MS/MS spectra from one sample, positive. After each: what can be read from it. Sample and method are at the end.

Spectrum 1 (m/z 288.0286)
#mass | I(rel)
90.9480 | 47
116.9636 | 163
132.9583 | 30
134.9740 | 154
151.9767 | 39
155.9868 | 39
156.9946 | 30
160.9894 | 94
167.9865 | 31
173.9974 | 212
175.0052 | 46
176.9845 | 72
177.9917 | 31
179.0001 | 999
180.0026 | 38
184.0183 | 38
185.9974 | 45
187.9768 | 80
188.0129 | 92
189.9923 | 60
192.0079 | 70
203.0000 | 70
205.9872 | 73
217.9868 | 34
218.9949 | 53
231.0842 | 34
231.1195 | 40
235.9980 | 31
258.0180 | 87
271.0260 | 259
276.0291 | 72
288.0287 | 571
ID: Probably not a sample metabolite as such: iron adduct ion, FeC10H16O6+. Retention 1.9 min.

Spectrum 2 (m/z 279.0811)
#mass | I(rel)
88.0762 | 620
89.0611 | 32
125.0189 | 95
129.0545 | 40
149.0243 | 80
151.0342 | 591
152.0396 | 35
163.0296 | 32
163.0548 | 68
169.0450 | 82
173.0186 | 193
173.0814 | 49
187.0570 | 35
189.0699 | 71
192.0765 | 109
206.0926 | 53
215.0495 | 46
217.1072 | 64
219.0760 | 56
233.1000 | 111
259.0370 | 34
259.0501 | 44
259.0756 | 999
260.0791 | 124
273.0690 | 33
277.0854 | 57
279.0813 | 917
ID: Losses from the precursor: HF to 259.0756. Fragments with one fitting formula: 88.0762 C4H10NO+. Retention 1.9 min.

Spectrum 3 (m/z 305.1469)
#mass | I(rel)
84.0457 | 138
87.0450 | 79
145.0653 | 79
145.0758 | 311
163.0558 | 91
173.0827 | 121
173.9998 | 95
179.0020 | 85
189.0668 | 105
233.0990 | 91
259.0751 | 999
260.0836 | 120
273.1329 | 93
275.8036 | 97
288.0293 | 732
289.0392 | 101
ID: Fragments with one fitting formula: 87.0450 C4H7O2+. Retention 1.9 min.

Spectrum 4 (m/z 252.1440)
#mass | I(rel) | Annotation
83.0497 | 55 | C5H7O+
89.0602 | 100 | C4H9O2+
101.0601 | 174 | C5H9O2+
103.0757 | 56 | C5H11O2+
107.0706 | 57 | C4H11O3+
111.0443 | 342 | C6H7O2+
126.0438 | 39 | 
129.0547 | 188 | C6H9O3+
147.0652 | 82 | C6H11O4+
149.0709 | 66 | 
155.0702 | 360 | 
156.0736 | 31 | 
163.0277 | 124 | 
173.0808 | 907 | C8H13O4+
174.0841 | 83 | 
175.0502 | 34 | 
181.0381 | 30 | 
192.0766 | 288 | 
193.0803 | 32 | 
199.0963 | 73 | C10H15O4+
209.1032 | 43 | C8H17O6+
217.1069 | 999 | C10H17O5+
218.0558 | 76 | 
218.1102 | 132 | 
235.0823 | 155 | 
ID: Tentatively 6-[2-(2-hydroxyethoxy)ethoxy]-6-oxohexanoic acid, O=C(O)CCCCC(=O)OCCOCCO or a related isomer (C10H18O6, [M+NH4]+). Retention 1.9 min.
Chance of each structure for C10H18O6 [M+NH4]+: 6-[2-(2-hydroxyethoxy)ethoxy]-6-oxohexanoic acid, O=C(O)CCCCC(=O)OCCOCCO, p=0.41 | bis(2-hydroxyethyl) hexanedioate, O=C(CCCCC(=O)OCCO)OCCO, p=0.22 | bis(2-hydroxyethyl) 3-methylpentanedioate, CC(CC(=O)OCCO)CC(=O)OCCO, p=0.04 | not listed, p=0.33

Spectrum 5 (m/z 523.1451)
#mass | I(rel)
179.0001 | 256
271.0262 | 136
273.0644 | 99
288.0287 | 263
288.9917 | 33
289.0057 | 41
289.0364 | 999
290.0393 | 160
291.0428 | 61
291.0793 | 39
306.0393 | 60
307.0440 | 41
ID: Unknown. Retention 1.9 min.

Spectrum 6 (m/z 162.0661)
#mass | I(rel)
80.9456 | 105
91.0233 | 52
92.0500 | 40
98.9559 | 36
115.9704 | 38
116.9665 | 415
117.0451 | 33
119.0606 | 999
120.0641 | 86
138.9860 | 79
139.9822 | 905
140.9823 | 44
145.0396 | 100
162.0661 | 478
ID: Likely formula C8H7N3O ([M+H]+, ion C8H8N3O+). Retention 1.9 min.

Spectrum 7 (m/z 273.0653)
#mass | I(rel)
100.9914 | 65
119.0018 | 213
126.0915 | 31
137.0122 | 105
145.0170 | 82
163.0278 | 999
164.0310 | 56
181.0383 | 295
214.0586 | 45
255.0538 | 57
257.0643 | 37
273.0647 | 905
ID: Candidate ion formulas, none certain: C9H13N4O4S+ (65% of fragment height). Top candidate: [M+H]+ of C9H12N4O4S. Retention 2.0 min.

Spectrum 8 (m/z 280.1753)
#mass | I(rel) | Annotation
87.0446 | 74 | C4H7O2+
88.0763 | 999 | 
89.0603 | 534 | C4H9O2+
89.0795 | 192 | 
107.0708 | 55 | C4H11O3+
133.0860 | 244 | 
149.0724 | 32 | 
151.0341 | 49 | 
173.0830 | 30 | 
175.0522 | 34 | 
177.1121 | 186 | C8H17O4+
192.0767 | 230 | 
193.0825 | 93 | 
193.0995 | 39 | 
217.1097 | 39 | 
219.0763 | 139 | 
237.0904 | 33 | 
260.0788 | 102 | 
273.0683 | 42 | 
ID: Tentative composition C12H26NO6+. This scan alone may not settle the call. Retention 2.0 min.

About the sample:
Organism: Homo sapiens
Acquired on: Q Exactive
Preparation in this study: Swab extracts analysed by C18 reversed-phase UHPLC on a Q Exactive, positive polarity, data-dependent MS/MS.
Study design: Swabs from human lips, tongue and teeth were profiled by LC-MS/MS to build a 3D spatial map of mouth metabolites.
Method: C18 RP-UHPLC, Q Exactive, positive mode
Material: mouth swab
Study: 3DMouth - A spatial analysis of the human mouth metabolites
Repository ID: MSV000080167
